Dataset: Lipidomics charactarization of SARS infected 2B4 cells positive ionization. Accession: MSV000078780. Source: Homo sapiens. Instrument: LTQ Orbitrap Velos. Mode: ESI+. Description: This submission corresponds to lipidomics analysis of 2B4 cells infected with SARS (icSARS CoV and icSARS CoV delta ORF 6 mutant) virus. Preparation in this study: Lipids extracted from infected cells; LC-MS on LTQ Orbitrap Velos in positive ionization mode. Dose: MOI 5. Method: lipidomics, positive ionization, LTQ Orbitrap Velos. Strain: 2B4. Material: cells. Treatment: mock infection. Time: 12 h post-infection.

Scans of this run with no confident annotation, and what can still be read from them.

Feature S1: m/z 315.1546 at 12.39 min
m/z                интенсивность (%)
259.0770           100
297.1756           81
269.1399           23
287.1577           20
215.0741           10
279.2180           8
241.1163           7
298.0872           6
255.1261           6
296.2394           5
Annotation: Best ion formula, uncertain: C17H24NaO4+. Another ion of the same compound would help confirm this. Much of the strong signal is not assigned to this ion.

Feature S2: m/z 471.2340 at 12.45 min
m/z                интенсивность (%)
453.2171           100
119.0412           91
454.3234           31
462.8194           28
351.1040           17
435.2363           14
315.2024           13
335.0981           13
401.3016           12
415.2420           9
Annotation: Best ion formula, uncertain: C27H35O7+. This scan alone may not settle the call. Much of the strong signal is not assigned to this ion.

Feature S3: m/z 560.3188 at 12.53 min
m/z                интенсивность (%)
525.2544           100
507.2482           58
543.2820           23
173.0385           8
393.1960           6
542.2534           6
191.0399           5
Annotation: Best ion formula, uncertain: C31H46NO8+. This scan alone may not settle the call. Much of the strong signal is not assigned to this ion.

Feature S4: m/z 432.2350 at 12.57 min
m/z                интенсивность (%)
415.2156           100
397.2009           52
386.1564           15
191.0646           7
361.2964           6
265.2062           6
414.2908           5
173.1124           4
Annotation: Best ion formula, uncertain: C24H34NO6+. This scan alone may not settle the call.

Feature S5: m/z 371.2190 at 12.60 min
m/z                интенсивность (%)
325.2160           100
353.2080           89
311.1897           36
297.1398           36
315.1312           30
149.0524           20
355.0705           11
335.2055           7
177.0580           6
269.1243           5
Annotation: Best ion formula, uncertain: C23H31O4+. This scan alone may not settle the call.
Peaks: 325.2160: C22H29O2+ loss of CH2O2; 353.2080: C23H29O3+ loss of H2O

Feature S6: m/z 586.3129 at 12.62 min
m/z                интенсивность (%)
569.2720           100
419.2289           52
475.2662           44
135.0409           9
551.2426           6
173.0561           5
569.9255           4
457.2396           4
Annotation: Composition C36H44NO6+; not identified further. This scan alone may not settle the call.

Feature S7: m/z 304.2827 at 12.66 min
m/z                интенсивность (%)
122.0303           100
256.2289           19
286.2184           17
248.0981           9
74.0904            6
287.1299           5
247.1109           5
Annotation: Best ion formula, uncertain: C17H38NO3+. This scan alone may not settle the call. Much of the strong signal is not assigned to this ion.

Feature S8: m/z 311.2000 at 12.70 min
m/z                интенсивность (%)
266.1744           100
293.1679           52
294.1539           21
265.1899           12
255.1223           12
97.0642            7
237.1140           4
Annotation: Best ion formula, uncertain: C21H27O2+. This scan alone may not settle the call. Much of the strong signal is not assigned to this ion.
